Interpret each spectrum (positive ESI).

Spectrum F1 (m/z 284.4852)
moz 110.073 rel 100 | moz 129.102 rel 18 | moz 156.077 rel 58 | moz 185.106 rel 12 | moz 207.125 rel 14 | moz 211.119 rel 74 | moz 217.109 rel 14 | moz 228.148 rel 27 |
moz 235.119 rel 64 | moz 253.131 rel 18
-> No annotation. Retention 49 s.

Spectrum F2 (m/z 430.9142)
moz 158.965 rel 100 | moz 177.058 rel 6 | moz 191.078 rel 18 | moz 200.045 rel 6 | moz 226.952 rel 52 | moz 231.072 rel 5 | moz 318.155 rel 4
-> Probably not a sample metabolite as such: salt cluster ion, C6O6F9Na4+. Estimated probability 0.95. Retention 55 s.

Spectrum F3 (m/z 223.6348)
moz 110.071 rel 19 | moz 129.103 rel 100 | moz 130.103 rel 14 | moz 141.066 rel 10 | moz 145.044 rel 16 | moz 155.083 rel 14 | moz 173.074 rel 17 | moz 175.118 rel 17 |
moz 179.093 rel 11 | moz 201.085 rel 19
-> No annotation. Retention 59 s.

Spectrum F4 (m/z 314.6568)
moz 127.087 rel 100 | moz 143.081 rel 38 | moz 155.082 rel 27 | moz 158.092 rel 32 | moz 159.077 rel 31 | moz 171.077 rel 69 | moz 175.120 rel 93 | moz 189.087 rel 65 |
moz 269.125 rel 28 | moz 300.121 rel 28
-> Unassigned. Retention 60 s.

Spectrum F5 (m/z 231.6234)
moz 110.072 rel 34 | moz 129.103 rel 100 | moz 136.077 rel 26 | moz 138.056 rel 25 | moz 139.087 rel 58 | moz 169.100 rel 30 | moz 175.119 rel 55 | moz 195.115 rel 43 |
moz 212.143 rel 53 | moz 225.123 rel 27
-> No confident match or formula. Retention 60 s.

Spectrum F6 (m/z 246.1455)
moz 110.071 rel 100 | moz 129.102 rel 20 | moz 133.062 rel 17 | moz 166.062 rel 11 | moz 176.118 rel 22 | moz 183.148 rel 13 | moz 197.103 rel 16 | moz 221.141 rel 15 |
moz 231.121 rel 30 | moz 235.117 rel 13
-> Likely formula C10H19N3O4 ([M+H]+, ion C10H20N3O4+). Estimated probability 0.87. Retention 72 s.
Assigned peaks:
  110.071 = C5H8N3+
  129.102 = C6H13N2O+
  133.062 = C4H9N2O3+
  166.062 = C7H8N3O2+ (C3H12O2 lost)

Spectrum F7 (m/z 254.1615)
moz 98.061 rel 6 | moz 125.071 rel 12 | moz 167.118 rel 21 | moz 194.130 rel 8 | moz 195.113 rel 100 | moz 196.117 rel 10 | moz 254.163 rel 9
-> Tentatively Verpacamide A, NC(N)=NCCCC1NC(=O)C2CCCN2C1=O or a related isomer (C11H19N5O2, [M+H]+). Estimated probability 0.59. Retention 77 s.
Chance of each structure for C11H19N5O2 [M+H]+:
  Verpacamide A, NC(N)=NCCCC1NC(=O)C2CCCN2C1=O, p=0.59
  not listed, p=0.41
Assigned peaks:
  98.061 = C5H8NO+
  125.071 = C6H9N2O+
  167.118 = C9H15N2O+ (C2H5N3O lost)
  194.130 = C10H16N3O+ (CH4N2O lost)
  195.113 = C10H15N2O2+ (CH5N3 lost)
  254.163 = precursor

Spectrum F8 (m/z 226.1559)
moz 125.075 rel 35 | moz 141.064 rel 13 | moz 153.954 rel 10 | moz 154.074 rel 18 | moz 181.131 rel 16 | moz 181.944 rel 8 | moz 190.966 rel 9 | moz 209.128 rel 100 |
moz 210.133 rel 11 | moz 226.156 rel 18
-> Likely formula C11H19N3O2 ([M+H]+, ion C11H20N3O2+). This scan alone may not settle the call. Estimated probability 0.83. Retention 87 s.
Chance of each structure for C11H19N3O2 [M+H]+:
  NCCCCC1NC(=O)C2CCCN2C1=O, p=0.35
  not listed, p=0.65
Assigned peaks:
  154.074 = C7H10N2O2+•
  209.128 = C11H17N2O2+ (NH3 lost)
  226.156 = precursor

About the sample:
Organism: Staphylococcus aureus
Mass spectrometer: maXis
Study design: Monocultures and cocultures of the skin bacteria Cutibacterium acnes and Staphylococcus aureus were grown anaerobically in BHI medium with XAD16 resin. The study asks how coculture changes the secreted metabolite profile compared with monocultures and medium controls.
Sample metadata: setting: anaerobic; method: C18 reversed phase, maXis Q-TOF, ESI positive; treatment: monoculture; material: culture XAD16 extract; strain: JE2; medium: BHI with XAD16; extract: methanol-water (4:1)
Study: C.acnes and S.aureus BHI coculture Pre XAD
